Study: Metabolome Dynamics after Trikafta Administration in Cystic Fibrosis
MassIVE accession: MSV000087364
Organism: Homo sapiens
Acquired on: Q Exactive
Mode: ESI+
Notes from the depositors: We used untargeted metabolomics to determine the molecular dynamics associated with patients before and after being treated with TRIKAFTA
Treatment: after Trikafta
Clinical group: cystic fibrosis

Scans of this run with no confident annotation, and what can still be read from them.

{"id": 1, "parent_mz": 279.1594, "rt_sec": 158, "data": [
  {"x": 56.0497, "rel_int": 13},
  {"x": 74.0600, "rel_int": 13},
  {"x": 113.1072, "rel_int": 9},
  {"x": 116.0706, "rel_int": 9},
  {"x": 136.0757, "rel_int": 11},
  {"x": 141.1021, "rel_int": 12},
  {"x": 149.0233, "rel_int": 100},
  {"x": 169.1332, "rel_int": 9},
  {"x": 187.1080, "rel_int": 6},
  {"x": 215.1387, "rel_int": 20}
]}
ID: Ion C16H23O4+, likely [M+H]+ of C16H22O4; structure open. Class: Benzene and substituted derivatives.
Peak formulas, by exact mass: 149.0233 C8H5O3+
Structure candidates for C16H22O4 [M+H]+, most likely first: 0.34 Dibutyl phthalate, CCCCOC(=O)c1ccccc1C(=O)OCCCC | 0.09 Diisobutyl phthalate, CC(C)COC(=O)c1ccccc1C(=O)OCC(C)C | 0.03 Octyl hydrogen phthalate, CCCCCCCCOC(=O)c1ccccc1C(=O)O | 0.03 Butyl isobutyl phthalate, CCCCOC(=O)c1ccccc1C(=O)OCC(C)C | 0.51 not listed

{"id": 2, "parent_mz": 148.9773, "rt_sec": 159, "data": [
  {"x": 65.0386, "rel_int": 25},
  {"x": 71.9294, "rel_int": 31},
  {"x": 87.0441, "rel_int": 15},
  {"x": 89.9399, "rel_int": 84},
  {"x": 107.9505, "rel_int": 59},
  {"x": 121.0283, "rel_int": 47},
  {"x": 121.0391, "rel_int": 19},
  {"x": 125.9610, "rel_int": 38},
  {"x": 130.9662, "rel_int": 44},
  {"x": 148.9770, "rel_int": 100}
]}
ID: Likely inorganic or metal-containing ion.

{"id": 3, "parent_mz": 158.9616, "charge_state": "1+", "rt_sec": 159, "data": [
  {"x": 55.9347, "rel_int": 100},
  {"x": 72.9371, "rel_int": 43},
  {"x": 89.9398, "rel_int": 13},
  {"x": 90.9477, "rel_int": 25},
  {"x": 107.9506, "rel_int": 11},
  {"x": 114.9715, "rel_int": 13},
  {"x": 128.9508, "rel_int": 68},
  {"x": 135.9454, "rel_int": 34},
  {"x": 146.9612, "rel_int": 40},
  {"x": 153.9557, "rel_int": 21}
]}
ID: Likely inorganic or metal-containing ion.

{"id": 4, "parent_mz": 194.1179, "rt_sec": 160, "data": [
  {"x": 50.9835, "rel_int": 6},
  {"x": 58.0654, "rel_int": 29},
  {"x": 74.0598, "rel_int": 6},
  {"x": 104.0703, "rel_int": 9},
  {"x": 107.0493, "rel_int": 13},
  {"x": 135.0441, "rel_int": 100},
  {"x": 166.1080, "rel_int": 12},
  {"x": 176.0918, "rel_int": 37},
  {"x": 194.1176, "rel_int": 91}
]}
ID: [M]+ of C11H16NO2; best candidate, uncertain: (4-carboxyphenyl)methyl-trimethylazanium, C[N+](C)(C)Cc1ccc(C(=O)O)cc1.
Peak formulas, by exact mass: 194.1176 C11H16NO2+ precursor | 135.0441 C8H7O2+ (loss of C3H9N) | 107.0493 C7H7O+ (loss of C4H9NO) | 104.0703 C4H10NO2+ (loss of C7H6) | 74.0598 C3H8NO+ | 58.0654 C3H8N+
Structure candidates for C11H16NO2 [M]+, most likely first: 0.55 (4-carboxyphenyl)methyl-trimethylazanium, C[N+](C)(C)Cc1ccc(C(=O)O)cc1 | 0.06 (3-carboxyphenyl)methyl-trimethylazanium, C[N+](C)(C)Cc1cccc(C(=O)O)c1 | 0.39 not listed

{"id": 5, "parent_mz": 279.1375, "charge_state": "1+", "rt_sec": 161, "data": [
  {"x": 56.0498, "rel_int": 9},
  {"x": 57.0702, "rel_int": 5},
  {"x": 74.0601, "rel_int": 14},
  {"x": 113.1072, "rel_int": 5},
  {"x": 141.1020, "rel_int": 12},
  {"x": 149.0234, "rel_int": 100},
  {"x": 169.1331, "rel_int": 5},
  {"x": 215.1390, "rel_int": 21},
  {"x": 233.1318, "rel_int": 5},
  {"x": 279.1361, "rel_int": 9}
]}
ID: Ion C11H23N2O4S+, likely [M+H]+ of C11H22N2O4S; structure open. Class: Carboxylic acids and derivatives. A better scan would help confirm this.
Peak formulas, by exact mass: 279.1361 C11H23N2O4S+ precursor | 233.1318 C10H21N2O2S+ (loss of CH2O2) | 215.1390 C10H19N2O3+ (loss of CH4OS) | 169.1331 C9H17N2O+ | 149.0234 C8H5O3+ | 141.1020 C7H13N2O+ | 113.1072 C6H13N2+ | 74.0601 C3H8NO+ | 57.0702 C4H9+ | 56.0498 C3H6N+
Structure candidates for C11H22N2O4S [M+H]+, most likely first: 0.05 CCC(C)C(NC(=O)C(N)CCS(C)=O)C(=O)O (in silico) | 0.04 CC(C)CC(NC(=O)C(N)CCS(C)=O)C(=O)O (in silico) | 0.03 Ile-Met(O), CCC(C)C(N)C(=O)NC(CC[S+](C)[O-])C(=O)O | 0.88 not listed

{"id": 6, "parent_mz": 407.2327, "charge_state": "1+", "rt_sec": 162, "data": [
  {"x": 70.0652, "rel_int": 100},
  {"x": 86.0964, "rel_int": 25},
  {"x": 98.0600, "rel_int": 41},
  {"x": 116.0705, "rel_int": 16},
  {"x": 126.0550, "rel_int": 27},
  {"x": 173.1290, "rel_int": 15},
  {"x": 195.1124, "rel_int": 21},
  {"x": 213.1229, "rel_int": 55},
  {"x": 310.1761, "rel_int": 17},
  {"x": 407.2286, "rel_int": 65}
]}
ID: By mass alone: 126.0550 C6H8NO2+, 116.0705 C5H10NO2+, 98.0600 C5H8NO+, 86.0964 C5H12N+, 70.0652 C4H8N+. Formula candidates: C17H35N4O5S+ (score 0.33, explains 92%). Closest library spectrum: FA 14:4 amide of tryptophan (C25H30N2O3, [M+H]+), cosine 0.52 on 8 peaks; too weak to name it.

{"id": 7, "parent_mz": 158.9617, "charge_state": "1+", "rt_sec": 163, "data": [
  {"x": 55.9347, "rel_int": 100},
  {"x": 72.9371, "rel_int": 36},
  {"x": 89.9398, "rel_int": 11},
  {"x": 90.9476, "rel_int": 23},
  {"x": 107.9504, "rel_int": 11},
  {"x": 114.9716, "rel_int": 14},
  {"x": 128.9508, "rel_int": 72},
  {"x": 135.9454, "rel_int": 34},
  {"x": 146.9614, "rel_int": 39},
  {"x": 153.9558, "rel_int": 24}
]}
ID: Likely inorganic or metal-containing ion.

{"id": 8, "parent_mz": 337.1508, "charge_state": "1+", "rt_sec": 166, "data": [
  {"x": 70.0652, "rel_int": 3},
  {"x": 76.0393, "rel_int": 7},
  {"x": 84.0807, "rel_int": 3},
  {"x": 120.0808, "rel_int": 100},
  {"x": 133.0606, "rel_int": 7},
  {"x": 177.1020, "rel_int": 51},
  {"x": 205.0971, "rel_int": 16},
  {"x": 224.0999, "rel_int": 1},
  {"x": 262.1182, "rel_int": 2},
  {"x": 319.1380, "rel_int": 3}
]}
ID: [M+H]+ of C15H20N4O5; a weak lead is NCC(=O)NC(Cc1ccccc1)C(=O)NCC(=O)NCC(=O)O or something close to it. Class: Polypeptides.
Peak formulas, by exact mass: 205.0971 C11H13N2O2+ | 177.1020 C10H13N2O+ | 133.0606 C4H9N2O3+ | 120.0808 C8H10N+ | 76.0393 C2H6NO2+
Structure candidates for C15H20N4O5 [M+H]+, most likely first: 0.68 NCC(=O)NC(Cc1ccccc1)C(=O)NCC(=O)NCC(=O)O | 0.32 not listed
